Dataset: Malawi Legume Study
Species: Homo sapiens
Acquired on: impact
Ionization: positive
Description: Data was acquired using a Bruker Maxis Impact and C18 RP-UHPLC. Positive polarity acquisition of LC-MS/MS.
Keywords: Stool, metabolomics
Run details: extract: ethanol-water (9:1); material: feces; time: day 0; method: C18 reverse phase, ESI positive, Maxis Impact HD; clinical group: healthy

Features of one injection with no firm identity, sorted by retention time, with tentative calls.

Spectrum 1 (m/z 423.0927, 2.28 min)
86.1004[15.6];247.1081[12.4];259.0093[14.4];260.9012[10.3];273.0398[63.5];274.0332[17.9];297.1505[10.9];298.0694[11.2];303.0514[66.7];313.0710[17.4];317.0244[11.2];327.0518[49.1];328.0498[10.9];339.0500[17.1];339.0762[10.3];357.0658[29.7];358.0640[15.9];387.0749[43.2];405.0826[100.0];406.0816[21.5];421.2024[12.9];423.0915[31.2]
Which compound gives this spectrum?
Precursor loses H2O to 405.0826. Assigned ions: 405.0826 C19H17O10+, 327.0518 C17H11O7+, 303.0514 C15H11O7+, 273.0398 C14H9O6+. Tentatively Mangiferin, O=c1c2cc(O)c(O)cc2oc2cc(O)c(C3OC(CO)C(O)C(O)C3O)c(O)c12 (C19H18O11, [M+H]+). Class: Benzopyrans.
Structure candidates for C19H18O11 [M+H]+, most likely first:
  Mangiferin, O=c1c2cc(O)c(O)cc2oc2cc(O)c(C3OC(CO)C(O)C(O)C3O)c(O)c12: 0.56
  Isomangiferin, O=c1c2cc(O)c(O)cc2oc2c(C3OC(CO)C(O)C(O)C3O)c(O)cc(O)c12: 0.13
  O=c1c2cc(O)c(C3OC(CO)C(O)C(O)C3O)c(O)c2oc2c(O)ccc(O)c12: 0.05
  O=c1c2c(O)c(C3OC(CO)C(O)C(O)C3O)c(O)cc2oc2c(O)ccc(O)c12: 0.05
  something else: 0.21

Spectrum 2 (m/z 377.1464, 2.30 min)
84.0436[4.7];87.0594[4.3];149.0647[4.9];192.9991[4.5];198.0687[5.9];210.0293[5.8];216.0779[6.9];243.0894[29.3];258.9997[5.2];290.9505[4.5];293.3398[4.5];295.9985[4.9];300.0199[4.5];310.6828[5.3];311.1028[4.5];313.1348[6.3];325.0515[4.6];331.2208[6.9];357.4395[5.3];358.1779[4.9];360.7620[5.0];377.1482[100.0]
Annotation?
Peaks explained: 216.0779 C11H10N3O2+, 84.0436 C4H6NO+. Tentatively Riboflavin, Cc1cc2nc3c(=O)[nH]c(=O)nc-3n(CC(O)C(O)C(O)CO)c2cc1C (C17H20N4O6, [M+H]+).

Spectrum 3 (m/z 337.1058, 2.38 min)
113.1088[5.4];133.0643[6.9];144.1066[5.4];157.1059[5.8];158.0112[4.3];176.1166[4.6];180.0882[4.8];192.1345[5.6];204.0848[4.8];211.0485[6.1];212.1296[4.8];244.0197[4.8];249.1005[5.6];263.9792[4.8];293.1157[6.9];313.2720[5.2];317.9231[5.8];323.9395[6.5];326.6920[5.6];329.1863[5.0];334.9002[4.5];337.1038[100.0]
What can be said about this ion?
Precursor loses CO2 to 293.1157. Tentative composition C18H18NaO5+. This ion alone may not settle the call.

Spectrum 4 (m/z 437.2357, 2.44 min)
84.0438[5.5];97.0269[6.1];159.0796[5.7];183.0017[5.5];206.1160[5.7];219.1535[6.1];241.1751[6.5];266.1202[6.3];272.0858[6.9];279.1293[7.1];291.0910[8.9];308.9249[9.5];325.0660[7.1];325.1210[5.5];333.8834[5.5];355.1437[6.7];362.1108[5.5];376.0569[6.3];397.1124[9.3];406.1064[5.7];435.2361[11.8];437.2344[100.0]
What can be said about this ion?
Composition C18H38NaO10+; not identified further. This ion alone may not settle the call.

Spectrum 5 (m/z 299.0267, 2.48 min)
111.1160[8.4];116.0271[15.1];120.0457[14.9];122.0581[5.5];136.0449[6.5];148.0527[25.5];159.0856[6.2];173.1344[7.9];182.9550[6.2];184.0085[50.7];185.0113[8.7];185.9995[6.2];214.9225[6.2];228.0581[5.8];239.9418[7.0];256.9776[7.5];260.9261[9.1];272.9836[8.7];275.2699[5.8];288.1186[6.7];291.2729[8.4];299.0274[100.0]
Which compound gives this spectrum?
Precursor loses C3H6 to 256.9776. C10H11N4O3S2+; most likely C10H10N4O3S2 as [M+H]+. No structure assigned.

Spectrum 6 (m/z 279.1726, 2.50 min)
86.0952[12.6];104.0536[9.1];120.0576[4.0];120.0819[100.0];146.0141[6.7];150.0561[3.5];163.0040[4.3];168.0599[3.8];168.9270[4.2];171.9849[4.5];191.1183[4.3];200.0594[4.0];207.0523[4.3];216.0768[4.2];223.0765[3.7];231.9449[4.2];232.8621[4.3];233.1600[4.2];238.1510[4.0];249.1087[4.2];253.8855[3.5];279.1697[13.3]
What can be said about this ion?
[M+H]+ of C15H22N2O3; a weak lead is Phenylalanylisoleucine, CCC(C)C(NC(=O)C(N)Cc1ccccc1)C(=O)O or something close to it.

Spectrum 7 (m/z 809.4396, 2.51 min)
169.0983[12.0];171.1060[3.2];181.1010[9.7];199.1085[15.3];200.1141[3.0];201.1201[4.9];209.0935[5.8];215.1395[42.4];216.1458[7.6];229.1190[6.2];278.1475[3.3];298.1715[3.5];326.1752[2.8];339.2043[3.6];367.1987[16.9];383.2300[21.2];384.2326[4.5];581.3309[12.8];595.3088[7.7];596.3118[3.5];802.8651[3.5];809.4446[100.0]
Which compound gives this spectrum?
Peaks explained: 215.1395 C10H19N2O3+, 199.1085 C9H15N2O3+, 181.1010 C14H13+, 169.0983 C8H13N2O2+. Tentative composition C37H61N8O12+.

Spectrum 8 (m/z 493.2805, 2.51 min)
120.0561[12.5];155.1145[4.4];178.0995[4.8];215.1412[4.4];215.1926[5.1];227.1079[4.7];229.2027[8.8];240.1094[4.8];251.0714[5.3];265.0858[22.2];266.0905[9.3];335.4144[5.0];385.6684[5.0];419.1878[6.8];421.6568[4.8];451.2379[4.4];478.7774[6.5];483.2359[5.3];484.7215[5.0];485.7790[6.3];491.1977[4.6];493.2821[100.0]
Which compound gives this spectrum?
[M+H]+ of C28H36N4O4; a weak lead is O=C1C2c3cc(ccc3OC2c2ccc(O)cc2)C2CC(O)=NCCCN1CCCCNCCCN2 or something close to it. This scan alone may not settle the call.
Structure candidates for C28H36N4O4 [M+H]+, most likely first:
  O=C1C2c3cc(ccc3OC2c2ccc(O)cc2)C2CC(O)=NCCCN1CCCCNCCCN2: 0.38
  O=C1CC2NCCCNCCCCN(CCCN1)C(=O)C1c3c(cccc32)OC1c1ccc(O)cc1: 0.11
  O=C1CC2NCCCNCCCCN(CCCN1)C(=O)C=Cc1ccc(O)c(c1)Oc1ccc2cc1: 0.05
  something else: 0.46

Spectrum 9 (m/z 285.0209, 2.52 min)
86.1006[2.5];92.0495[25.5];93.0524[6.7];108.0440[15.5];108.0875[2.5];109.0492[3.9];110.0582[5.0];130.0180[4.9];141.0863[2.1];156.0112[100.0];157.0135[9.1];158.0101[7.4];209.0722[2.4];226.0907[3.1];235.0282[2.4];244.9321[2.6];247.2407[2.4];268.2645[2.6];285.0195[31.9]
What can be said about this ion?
Fragment formulas: 156.0112 C6H6NO2S+, 108.0440 C6H6NO+, 92.0495 C6H6N+. [M+H]+ of C10H9ClN4O2S, probably Sulfachloropyridazine, Nc1ccc(S(=O)(=O)Nc2ccc(Cl)nn2)cc1.
Structure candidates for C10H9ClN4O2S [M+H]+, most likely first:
  Sulfachloropyridazine, Nc1ccc(S(=O)(=O)Nc2ccc(Cl)nn2)cc1: 0.88
  Sulfaclozine, Nc1ccc(S(=O)(=O)Nc2cncc(Cl)n2)cc1: 0.04
  something else: 0.08

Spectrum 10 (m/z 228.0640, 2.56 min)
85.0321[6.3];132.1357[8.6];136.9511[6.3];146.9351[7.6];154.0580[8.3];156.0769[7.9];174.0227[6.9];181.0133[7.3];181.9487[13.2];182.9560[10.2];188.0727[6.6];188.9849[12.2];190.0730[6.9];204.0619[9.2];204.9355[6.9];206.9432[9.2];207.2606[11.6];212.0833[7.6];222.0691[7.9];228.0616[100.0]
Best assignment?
Composition C11H11NNaO3+; not identified further. This ion alone may not settle the call.

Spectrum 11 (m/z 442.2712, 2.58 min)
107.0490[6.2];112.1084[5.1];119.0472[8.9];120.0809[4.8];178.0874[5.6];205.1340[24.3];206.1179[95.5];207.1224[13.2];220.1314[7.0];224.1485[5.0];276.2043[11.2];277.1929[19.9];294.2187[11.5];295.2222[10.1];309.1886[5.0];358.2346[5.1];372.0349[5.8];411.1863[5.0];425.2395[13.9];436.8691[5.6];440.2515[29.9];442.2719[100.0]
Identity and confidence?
Fragment formulas: 294.2187 C16H28N3O2+, 277.1929 C16H25N2O2+, 220.1314 C8H18N3O4+, 206.1179 C12H16NO2+, 205.1340 C12H17N2O+, 107.0490 C7H7O+. C25H36N3O4+; most likely C25H35N3O4 as [M+H]+. No structure assigned.
Structure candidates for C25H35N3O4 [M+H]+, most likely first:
  NCCCCN(CCCNC(=O)CCc1ccc(O)cc1)C(=O)CCc1ccc(O)cc1 (in silico): 0.11
  O=C(CCc1ccc(O)cc1)NCCCCNCCCNC(=O)CCc1ccc(O)cc1 (in silico): 0.05
  something else: 0.84

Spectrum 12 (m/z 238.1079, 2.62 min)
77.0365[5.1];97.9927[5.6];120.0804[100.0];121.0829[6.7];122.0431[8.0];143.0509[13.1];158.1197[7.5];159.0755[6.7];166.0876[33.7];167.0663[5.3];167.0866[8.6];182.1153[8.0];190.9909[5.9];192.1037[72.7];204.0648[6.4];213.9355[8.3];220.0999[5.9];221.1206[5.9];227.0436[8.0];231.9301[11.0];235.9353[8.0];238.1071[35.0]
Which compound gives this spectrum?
Precursor loses CH2O2 to 192.1037. Tentatively N-lactoyl-phenylalanine, CC(O)C(=O)NC(Cc1ccccc1)C(=O)O (C12H15NO4, [M+H]+). Class: Carboxylic acids and derivatives. This scan alone may not settle the call.
Structure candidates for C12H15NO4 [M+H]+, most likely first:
  N-lactoyl-phenylalanine, CC(O)C(=O)NC(Cc1ccccc1)C(=O)O: 0.57
  3-hydroxypropionyl phenylalanine, O=C(CCO)NC(Cc1ccccc1)C(=O)O: 0.06
  something else: 0.37

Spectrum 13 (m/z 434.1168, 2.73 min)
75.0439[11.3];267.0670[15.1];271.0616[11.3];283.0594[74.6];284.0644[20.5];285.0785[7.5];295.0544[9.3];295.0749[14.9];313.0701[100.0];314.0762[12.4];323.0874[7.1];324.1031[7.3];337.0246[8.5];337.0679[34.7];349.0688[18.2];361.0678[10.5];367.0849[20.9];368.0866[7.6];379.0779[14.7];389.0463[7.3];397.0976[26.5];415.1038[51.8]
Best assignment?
Likely metal adduct ion.

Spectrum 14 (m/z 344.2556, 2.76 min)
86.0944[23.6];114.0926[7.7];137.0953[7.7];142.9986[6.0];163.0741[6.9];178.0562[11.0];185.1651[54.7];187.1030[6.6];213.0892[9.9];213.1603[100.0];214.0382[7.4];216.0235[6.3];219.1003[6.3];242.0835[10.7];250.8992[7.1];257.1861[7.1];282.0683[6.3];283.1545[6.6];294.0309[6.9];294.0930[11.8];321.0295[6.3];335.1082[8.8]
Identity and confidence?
C17H34N3O4+; most likely C17H33N3O4 as [M+H]+. No structure assigned. This scan alone may not settle the call.
Structure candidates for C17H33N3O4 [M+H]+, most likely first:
  Ile-Val-Leu, CCC(C)C(N)C(=O)NC(C(=O)NC(CC(C)C)C(=O)O)C(C)C: 0.06
  CCC(C)C(N)C(=O)N1CCCC1C(O)NC(C(=O)O)C(C)CC: 0.04
  Leu-Val-Leu, CC(C)CC(N)C(=O)NC(C(=O)NC(CC(C)C)C(=O)O)C(C)C: 0.03
  Val-Ile-Leu, CCC(C)C(NC(=O)C(N)C(C)C)C(=O)NC(CC(C)C)C(=O)O: 0.03
  Leu-Val-Ile, CCC(C)C(NC(=O)C(NC(=O)C(N)CC(C)C)C(C)C)C(=O)O: 0.03
  something else: 0.81

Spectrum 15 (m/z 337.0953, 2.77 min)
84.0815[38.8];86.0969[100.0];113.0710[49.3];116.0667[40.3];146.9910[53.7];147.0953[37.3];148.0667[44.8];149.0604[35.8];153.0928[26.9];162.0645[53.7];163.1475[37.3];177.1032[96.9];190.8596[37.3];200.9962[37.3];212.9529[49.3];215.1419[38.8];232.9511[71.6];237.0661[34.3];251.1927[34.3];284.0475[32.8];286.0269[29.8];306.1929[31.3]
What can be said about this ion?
Small ions: 86.0969 C5H12N+, 84.0815 C5H10N+. Commonly read as 86.0969 (leucine or isoleucine immonium), 84.0815 (lysine or pipecolate immonium), though other structures fit.

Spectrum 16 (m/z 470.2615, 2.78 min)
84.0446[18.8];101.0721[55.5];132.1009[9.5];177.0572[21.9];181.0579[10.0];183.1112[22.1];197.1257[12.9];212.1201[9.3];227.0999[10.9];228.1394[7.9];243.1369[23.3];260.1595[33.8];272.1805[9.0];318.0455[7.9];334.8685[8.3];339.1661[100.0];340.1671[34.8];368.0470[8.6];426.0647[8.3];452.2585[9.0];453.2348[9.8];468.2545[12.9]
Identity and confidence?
C26H36N3O5+; most likely C26H35N3O5 as [M+H]+. No structure assigned. This scan alone may not settle the call.
Structure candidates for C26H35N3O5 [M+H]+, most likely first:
  COc1cc(C=CC(=O)NCCCCNCCCNC(=O)CCc2ccc(O)cc2)ccc1O (in silico): 0.11
  COc1cc(C=CC(=O)NCCCNCCCCNC(=O)CCc2ccc(O)cc2)ccc1O (in silico): 0.06
  something else: 0.83

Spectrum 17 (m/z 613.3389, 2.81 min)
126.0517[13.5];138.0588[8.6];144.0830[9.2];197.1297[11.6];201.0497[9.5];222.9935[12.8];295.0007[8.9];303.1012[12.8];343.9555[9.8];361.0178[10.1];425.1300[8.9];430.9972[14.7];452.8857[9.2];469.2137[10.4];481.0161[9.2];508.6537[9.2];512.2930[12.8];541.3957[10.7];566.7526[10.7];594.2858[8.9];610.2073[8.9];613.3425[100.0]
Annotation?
Tentative composition C26H54NaO14+. This ion alone may not settle the call.

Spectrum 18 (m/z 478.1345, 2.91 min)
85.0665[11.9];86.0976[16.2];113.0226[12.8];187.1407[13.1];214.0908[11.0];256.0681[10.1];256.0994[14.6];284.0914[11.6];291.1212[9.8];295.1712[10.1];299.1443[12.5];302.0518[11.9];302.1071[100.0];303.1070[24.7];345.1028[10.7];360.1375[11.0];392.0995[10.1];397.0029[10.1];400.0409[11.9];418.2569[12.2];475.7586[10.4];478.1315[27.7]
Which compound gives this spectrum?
Composition C22H24NO11+; not identified further. This scan alone may not settle the call.

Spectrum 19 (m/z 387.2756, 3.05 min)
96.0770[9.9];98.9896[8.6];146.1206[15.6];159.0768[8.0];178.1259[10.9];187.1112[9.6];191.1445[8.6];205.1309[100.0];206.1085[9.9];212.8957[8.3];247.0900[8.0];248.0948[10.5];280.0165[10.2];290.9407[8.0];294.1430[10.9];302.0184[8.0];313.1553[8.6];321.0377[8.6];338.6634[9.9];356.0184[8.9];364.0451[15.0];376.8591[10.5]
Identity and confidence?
Composition C20H36N4NaO2+; not identified further. This scan alone may not settle the call.

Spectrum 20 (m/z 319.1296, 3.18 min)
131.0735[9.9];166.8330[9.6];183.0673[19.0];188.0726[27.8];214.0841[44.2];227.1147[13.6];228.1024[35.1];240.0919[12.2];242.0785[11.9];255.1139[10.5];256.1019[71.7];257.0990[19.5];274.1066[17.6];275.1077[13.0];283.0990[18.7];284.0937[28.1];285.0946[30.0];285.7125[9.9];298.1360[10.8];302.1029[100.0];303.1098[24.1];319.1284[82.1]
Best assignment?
Precursor loses NH3 to 302.1029, H2O + NH3 to 284.0937, CH3NO to 274.1066, CH2O2 + H2O to 255.1139. Tentative composition C16H19N2O5+. This scan alone may not settle the call.

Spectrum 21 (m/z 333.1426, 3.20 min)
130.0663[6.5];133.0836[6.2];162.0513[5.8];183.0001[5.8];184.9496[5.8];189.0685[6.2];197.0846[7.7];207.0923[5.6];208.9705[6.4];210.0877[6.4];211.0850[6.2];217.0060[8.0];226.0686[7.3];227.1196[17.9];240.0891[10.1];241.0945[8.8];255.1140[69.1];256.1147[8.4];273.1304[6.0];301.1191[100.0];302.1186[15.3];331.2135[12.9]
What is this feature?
C17H21N2O5+; most likely C17H20N2O5 as [M+H]+. No structure assigned. This scan alone may not settle the call.

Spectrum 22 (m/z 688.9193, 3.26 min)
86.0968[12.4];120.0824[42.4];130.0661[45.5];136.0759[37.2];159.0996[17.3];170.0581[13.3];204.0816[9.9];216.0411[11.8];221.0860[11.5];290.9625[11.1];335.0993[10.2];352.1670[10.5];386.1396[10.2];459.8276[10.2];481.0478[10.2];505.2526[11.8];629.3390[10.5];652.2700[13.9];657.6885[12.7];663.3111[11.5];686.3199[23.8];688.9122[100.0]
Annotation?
Small ions: 130.0661 C9H8N+, 86.0968 C5H12N+. Commonly read as 130.0661 (indole methylene), 86.0968 (leucine or isoleucine immonium), though other structures fit.
